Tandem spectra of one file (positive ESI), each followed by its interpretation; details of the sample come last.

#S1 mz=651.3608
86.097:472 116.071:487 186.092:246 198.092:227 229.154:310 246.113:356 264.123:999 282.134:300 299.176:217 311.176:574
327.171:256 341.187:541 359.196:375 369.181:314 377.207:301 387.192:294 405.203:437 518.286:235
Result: Ion C32H51N4O10+, likely [M+H]+ of C32H50N4O10; structure open. Likely class: Carboxylic acids and derivatives. tR 4.9 min.
Peaks:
  518.286 = C27H40N3O7+
  405.203 = C21H29N2O6+
  387.192 = C21H27N2O5+
  377.207 = C20H29N2O5+
  369.181 = C21H25N2O4+
  359.196 = C20H27N2O4+
  341.187 = C20H25N2O3+
  327.171 = C19H23N2O3+
  311.176 = C19H23N2O2+
  299.176 = C18H23N2O2+
  282.134 = C14H20NO5+
  264.123 = C14H18NO4+
  246.113 = C14H16NO3+
  229.154 = C11H21N2O3+
  198.092 = C13H12NO+
  186.092 = C12H12NO+
  116.071 = C5H10NO2+
  86.097 = C5H12N+

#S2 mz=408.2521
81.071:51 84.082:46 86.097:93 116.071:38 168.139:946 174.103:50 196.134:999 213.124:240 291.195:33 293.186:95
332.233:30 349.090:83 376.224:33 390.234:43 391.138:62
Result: Ion C21H34N3O5+, likely [M+H]+ of C21H33N3O5; structure open. tR 4.9 min.
Peaks:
  293.186 = C16H25N2O3+
  213.124 = C10H17N2O3+
  196.134 = C11H18NO2+
  174.103 = C10H12N3+
  168.139 = C10H18NO+
  86.097 = C5H12N+
  84.082 = C5H10N+
  81.071 = C6H9+

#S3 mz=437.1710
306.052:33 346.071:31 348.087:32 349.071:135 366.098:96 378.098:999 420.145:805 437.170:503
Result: Precursor loses NH3 to 420.145, C3H9N to 378.098. Tentative formulas, best first: C24H25N2O6+ (82% of fragment height); C16H29N4O8S+ (93% of fragment height). If C24H25N2O6+: assigned ions: 420.145 C24H22NO6+, 378.098 C21H16NO6+, 366.098 C20H16NO6+, 349.071 C20H13O6+. tR 4.9 min.

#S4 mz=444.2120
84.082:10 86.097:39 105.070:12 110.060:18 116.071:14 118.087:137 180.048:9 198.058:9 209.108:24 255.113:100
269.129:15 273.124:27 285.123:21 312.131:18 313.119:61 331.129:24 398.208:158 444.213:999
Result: Tentatively CC(C)CC(NC(Cc1cncn1C(Cc1ccccc1)C1=COCO1)C(=O)O)C(=O)O or a related isomer (C23H29N3O6, [M+H]+). Likely class: Carboxylic acids and derivatives. tR 4.9 min.
Peaks:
  444.213 = precursor
  398.208 = C22H28N3O4+ (loss of CH2O2)
  331.129 = C17H19N2O5+
  313.119 = C17H17N2O4+
  312.131 = C14H20N2O6+•
  285.123 = C16H17N2O3+
  273.124 = C15H17N2O3+
  269.129 = C16H17N2O2+
  255.113 = C15H15N2O2+
  209.108 = C14H13N2+
  118.087 = C5H12NO2+
  116.071 = C5H10NO2+
  110.060 = C6H8NO+
  105.070 = C8H9+
  86.097 = C5H12N+
  84.082 = C5H10N+
Ranked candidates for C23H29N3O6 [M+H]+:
  0.51 CC(C)CC(NC(Cc1cncn1C(Cc1ccccc1)C1=COCO1)C(=O)O)C(=O)O
  0.49 something else

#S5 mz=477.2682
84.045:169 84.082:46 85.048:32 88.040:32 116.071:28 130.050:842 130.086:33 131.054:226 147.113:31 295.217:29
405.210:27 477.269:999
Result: Fragments with one fitting formula: 130.050 C5H8NO3+, 84.082 C5H10N+, 84.045 C4H6NO+. Possible markers: 84.045 (glutamate or glutamine fragment). tR 5.0 min.

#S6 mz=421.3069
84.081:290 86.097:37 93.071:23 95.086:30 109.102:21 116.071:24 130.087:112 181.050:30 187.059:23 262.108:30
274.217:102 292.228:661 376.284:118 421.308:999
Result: Ion formula probably C24H41N2O4+. tR 5.0 min.
Peaks:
  421.308 = precursor
  376.284 = C23H38NO3+ (loss of CH3NO)
  292.228 = C18H30NO2+
  274.217 = C18H28NO+
  181.050 = C9H9O4+
  130.087 = C6H12NO2+
  95.086 = C7H11+
  86.097 = C5H12N+
  84.081 = C5H10N+

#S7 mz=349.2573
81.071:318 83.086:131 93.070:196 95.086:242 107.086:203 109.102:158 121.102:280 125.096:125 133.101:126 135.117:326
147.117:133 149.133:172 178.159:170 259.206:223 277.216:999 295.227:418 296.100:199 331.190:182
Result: Precursor loses 3 H2O to 295.227. Fragments with one fitting formula: 149.133 C11H17+, 147.117 C11H15+, 135.117 C10H15+, 133.101 C10H13+, 125.096 C8H13O+, 121.102 C9H13+, 109.102 C8H13+, 107.086 C8H11+, 95.086 C7H11+, 93.070 C7H9+, 83.086 C6H11+, 81.071 C6H9+. tR 5.0 min.

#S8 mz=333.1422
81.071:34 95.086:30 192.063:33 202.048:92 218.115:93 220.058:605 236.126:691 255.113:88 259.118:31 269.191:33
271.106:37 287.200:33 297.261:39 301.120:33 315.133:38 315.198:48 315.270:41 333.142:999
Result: Ion formula probably C15H20F3N2O3+. The call may need more than this one scan. tR 5.0 min.
Peaks:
  333.142 = precursor
  315.133 = C15H18F3N2O2+ (loss of H2O)
  271.106 = C13H14F3N2O+ (loss of C2H6O2)
  255.113 = C12H16FN2O3+ (loss of C3H4F2)
  218.115 = C11H15F3N+
  192.063 = C8H9F3NO+
  95.086 = C7H11+
  81.071 = C6H9+
Ranked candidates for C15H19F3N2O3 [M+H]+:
  0.31 Flecainide meta-O-dealkylated, O=C(NCC1CCCCN1)c1cc(O)ccc1OCC(F)(F)F
  0.69 something else

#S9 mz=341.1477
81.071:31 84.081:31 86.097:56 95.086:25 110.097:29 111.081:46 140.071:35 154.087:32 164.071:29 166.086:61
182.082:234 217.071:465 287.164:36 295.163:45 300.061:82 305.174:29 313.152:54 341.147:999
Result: Fragments with one fitting formula: 111.081 C7H11O+, 110.097 C7H12N+, 95.086 C7H11+, 86.097 C5H12N+, 84.081 C5H10N+, 81.071 C6H9+. tR 5.0 min.

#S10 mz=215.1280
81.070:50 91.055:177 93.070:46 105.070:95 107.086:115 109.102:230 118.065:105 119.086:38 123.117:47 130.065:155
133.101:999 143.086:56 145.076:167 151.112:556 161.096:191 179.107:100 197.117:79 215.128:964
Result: A weak lead: FA 11:2;O2, C11H18O4, [M+H]+. tR 5.0 min.
Peaks:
  215.128 = precursor
  197.117 = C11H17O3+ (loss of H2O)
  179.107 = C11H15O2+ (loss of 2 H2O)
  161.096 = C11H13O+ (loss of 3 H2O)
  151.112 = C10H15O+ (loss of CH2O2 + H2O)
  143.086 = C11H11+ (loss of H8O4)
  133.101 = C10H13+ (loss of CH6O4)
  123.117 = C9H15+ (loss of C2H4O4)
  109.102 = C8H13+
  107.086 = C8H11+
  105.070 = C8H9+
  93.070 = C7H9+
  91.055 = C7H7+
  81.070 = C6H9+

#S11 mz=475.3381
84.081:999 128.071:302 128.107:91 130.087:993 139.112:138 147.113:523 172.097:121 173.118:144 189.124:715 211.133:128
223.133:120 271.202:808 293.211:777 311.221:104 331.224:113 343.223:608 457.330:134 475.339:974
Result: Ion formula probably C24H47N2O7+. tR 5.1 min.
Peaks:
  475.339 = precursor
  457.330 = C24H45N2O6+ (loss of H2O)
  343.223 = C17H31N2O5+
  331.224 = C16H31N2O5+
  311.221 = C18H31O4+
  271.202 = C14H27N2O3+
  223.133 = C13H19O3+
  211.133 = C12H19O3+
  189.124 = C8H17N2O3+
  173.118 = C9H17O3+
  172.097 = C8H14NO3+
  147.113 = C6H15N2O2+
  139.112 = C9H15O+
  130.087 = C6H12NO2+
  128.107 = C7H14NO+
  128.071 = C6H10NO2+
  84.081 = C5H10N+

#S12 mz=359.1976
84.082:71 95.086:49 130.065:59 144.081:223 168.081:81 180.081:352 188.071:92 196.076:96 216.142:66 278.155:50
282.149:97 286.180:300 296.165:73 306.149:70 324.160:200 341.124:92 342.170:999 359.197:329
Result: Ion C20H27N2O4+, likely [M+H]+ of C20H26N2O4; structure open. tR 5.1 min.
Peaks:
  359.197 = precursor
  342.170 = C20H24NO4+ (loss of NH3)
  324.160 = C20H22NO3+ (loss of H2O + NH3)
  306.149 = C20H20NO2+ (loss of 2 H2O + NH3)
  296.165 = C19H22NO2+ (loss of CH5NO2)
  286.180 = C18H24NO2+ (loss of C2H3NO2)
  282.149 = C18H20NO2+ (loss of C2H7NO2)
  278.155 = C19H20NO+ (loss of CH7NO3)
  196.076 = C13H10NO+
  188.071 = C11H10NO2+
  180.081 = C13H10N+
  168.081 = C12H10N+
  144.081 = C10H10N+
  130.065 = C9H8N+
  95.086 = C7H11+
  84.082 = C5H10N+
Ranked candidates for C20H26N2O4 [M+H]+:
  0.17 O=C(O)CCCCCCCC1NC(C(=O)O)Cc2c1[nH]c1ccccc21 (in silico)
  0.83 something else

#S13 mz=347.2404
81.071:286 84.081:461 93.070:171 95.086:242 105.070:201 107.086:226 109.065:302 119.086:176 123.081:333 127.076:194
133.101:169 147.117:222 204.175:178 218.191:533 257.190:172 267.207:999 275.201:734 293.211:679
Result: Fragments with one fitting formula: 147.117 C11H15+, 133.101 C10H13+, 123.081 C8H11O+, 119.086 C9H11+, 109.065 C7H9O+, 107.086 C8H11+, 105.070 C8H9+, 95.086 C7H11+, 93.070 C7H9+, 84.081 C5H10N+, 81.071 C6H9+. Possible markers: 84.081 (lysine or pipecolate immonium). tR 5.1 min.

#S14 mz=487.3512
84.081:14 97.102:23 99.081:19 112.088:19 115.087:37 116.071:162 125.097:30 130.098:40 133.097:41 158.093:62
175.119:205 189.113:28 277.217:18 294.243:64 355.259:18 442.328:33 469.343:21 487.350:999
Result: Precursor loses H2O to 469.343. Fragments with one fitting formula: 158.093 C6H12N3O2+, 133.097 C5H13N2O2+, 130.098 C5H12N3O+, 125.097 C8H13O+, 116.071 C5H10NO2+, 115.087 C5H11N2O+, 99.081 C6H11O+, 97.102 C7H13+, 84.081 C5H10N+. Tentative formulas, best first: C24H47N4O6+ (96% of fragment height). tR 5.1 min.

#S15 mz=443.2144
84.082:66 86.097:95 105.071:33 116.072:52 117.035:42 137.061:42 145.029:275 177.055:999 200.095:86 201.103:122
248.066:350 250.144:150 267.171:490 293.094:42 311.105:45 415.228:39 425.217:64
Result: Fragments with one fitting formula: 116.072 C5H10NO2+, 86.097 C5H12N+, 84.082 C5H10N+. tR 5.1 min.

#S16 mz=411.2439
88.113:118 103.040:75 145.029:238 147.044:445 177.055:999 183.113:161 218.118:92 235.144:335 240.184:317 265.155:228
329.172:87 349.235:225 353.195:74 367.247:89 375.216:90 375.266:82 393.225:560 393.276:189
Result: Fragments with one fitting formula: 103.040 C4H7O3+, 88.113 C5H14N+. tR 5.1 min.

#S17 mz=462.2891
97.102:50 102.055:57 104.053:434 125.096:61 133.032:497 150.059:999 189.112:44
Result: Ion formula probably C23H44NO6S+. tR 5.1 min.
Peaks:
  189.112 = C9H17O4+
  150.059 = C5H12NO2S+
  133.032 = C5H9O2S+
  125.096 = C8H13O+
  104.053 = C4H10NS+
  102.055 = C4H8NO2+
  97.102 = C7H13+

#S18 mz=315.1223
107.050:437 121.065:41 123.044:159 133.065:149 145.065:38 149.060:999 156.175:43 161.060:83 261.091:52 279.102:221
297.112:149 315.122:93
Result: Ion C18H19O5+, likely [M+H]+ of C18H18O5; structure open. tR 5.1 min.
Peaks:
  315.122 = precursor
  297.112 = C18H17O4+ (loss of H2O)
  279.102 = C18H15O3+ (loss of 2 H2O)
  261.091 = C18H13O2+ (loss of 3 H2O)
  161.060 = C10H9O2+
  149.060 = C9H9O2+
  133.065 = C9H9O+
  123.044 = C7H7O2+
  121.065 = C8H9O+
  107.050 = C7H7O+
Ranked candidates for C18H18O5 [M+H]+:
  0.23 4-Hydroxyenterolactone, O=C1OCC(Cc2cccc(O)c2)C1Cc1ccc(O)c(O)c1
  0.20 4'-Hydroxyenterolactone, O=C1OCC(Cc2ccc(O)c(O)c2)C1Cc1cccc(O)c1
  0.06 5-Hydroxyenterolactone, O=C1OCC(Cc2cccc(O)c2)C1Cc1cc(O)cc(O)c1
  0.05 2'-Hydroxyenterolactone, O=C1OCC(Cc2cccc(O)c2O)C1Cc1cccc(O)c1
  0.46 something else

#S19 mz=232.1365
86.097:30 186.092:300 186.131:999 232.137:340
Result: Ion C11H22NO2S+, likely [M+H]+ of C11H21NO2S; structure open. Likely class: Carboxylic acids and derivatives. tR 5.2 min.
Peaks:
  232.137 = precursor
  186.131 = C10H20NS+ (loss of CH2O2)
Ranked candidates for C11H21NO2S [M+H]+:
  0.48 CCCCCC=CCNC(CS)C(=O)O
  0.21 CCC=CCCCNC(CCS)C(=O)O
  0.03 2-heptyl-1,3-thiazolidine-4-carboxylic acid, CCCCCCCC1NC(C(=O)O)CS1
  0.28 something else

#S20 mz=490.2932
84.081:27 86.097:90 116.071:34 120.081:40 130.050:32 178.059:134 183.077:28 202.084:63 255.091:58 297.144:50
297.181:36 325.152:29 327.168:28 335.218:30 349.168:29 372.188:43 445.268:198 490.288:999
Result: Fragments with one fitting formula: 130.050 C5H8NO3+, 120.081 C8H10N+, 116.071 C5H10NO2+, 86.097 C5H12N+, 84.081 C5H10N+. Possible markers: 120.081 (phenylalanine immonium), 86.097 (leucine or isoleucine immonium). tR 5.2 min.

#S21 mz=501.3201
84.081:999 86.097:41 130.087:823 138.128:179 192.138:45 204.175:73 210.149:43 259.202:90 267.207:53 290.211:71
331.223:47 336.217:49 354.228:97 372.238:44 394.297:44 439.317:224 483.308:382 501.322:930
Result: Fragments with one fitting formula: 138.128 C9H16N+, 130.087 C6H12NO2+, 84.081 C5H10N+. Possible markers: 84.081 (lysine or pipecolate immonium). Tentative formulas, best first: C25H45N2O8+ (100% of fragment height). tR 5.2 min.

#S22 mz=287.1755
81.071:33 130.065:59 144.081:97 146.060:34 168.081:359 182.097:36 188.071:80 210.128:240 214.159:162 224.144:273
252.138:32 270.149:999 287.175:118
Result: [M+H]+ of C17H22N2O2, probably CCCCCC1NC(C(=O)O)Cc2c1[nH]c1ccccc21. Likely class: Harmala alkaloids. tR 5.2 min.
Peaks:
  287.175 = precursor
  270.149 = C17H20NO2+ (loss of NH3)
  224.144 = C16H18N+ (loss of CH5NO2)
  214.159 = C15H20N+ (loss of C2H3NO2)
  210.128 = C15H16N+ (loss of C2H7NO2)
  188.071 = C11H10NO2+ (loss of C6H13N)
  168.081 = C12H10N+
  144.081 = C10H10N+
  130.065 = C9H8N+ indolylmethyl (quinolinium)
Ranked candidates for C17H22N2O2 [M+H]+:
  0.71 CCCCCC1NC(C(=O)O)Cc2c1[nH]c1ccccc21
  0.29 something else

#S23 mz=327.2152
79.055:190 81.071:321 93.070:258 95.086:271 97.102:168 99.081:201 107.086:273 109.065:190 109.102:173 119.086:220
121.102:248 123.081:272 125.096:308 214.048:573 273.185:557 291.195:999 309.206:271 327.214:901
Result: Precursor loses 2 H2O to 291.195, 3 H2O to 273.185. Fragments with one fitting formula: 125.096 C8H13O+, 123.081 C8H11O+, 121.102 C9H13+, 119.086 C9H11+, 109.102 C8H13+, 109.065 C7H9O+, 107.086 C8H11+, 99.081 C6H11O+, 97.102 C7H13+, 95.086 C7H11+, 93.070 C7H9+, 81.071 C6H9+, 79.055 C6H7+. tR 5.2 min.

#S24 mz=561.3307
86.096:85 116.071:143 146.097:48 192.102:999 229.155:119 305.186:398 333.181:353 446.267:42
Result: Ion formula probably C29H45N4O7+. tR 5.2 min.
Peaks:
  446.267 = C24H36N3O5+
  333.181 = C18H25N2O4+
  305.186 = C17H25N2O3+
  229.155 = C11H21N2O3+
  192.102 = C11H14NO2+
  146.097 = C10H12N+
  116.071 = C5H10NO2+
  86.096 = C5H12N+

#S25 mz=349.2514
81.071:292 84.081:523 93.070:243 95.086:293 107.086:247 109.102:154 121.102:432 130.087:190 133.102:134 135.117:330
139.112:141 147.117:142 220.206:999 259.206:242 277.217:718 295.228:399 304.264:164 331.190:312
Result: Fragments with one fitting formula: 147.117 C11H15+, 135.117 C10H15+, 133.102 C10H13+, 130.087 C6H12NO2+, 121.102 C9H13+, 109.102 C8H13+, 107.086 C8H11+, 95.086 C7H11+, 93.070 C7H9+, 84.081 C5H10N+, 81.071 C6H9+. Possible markers: 84.081 (lysine or pipecolate immonium). tR 5.2 min.

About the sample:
Sample origin: Mus musculus
Instrument: Q Exactive
Study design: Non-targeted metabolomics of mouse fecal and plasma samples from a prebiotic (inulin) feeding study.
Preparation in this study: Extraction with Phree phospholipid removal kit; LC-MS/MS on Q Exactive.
Sample metadata: material: feces; extract: Phree phospholipid removal kit; treatment: inulin prebiotic
Study: Plasma and Fecal Samples
Repository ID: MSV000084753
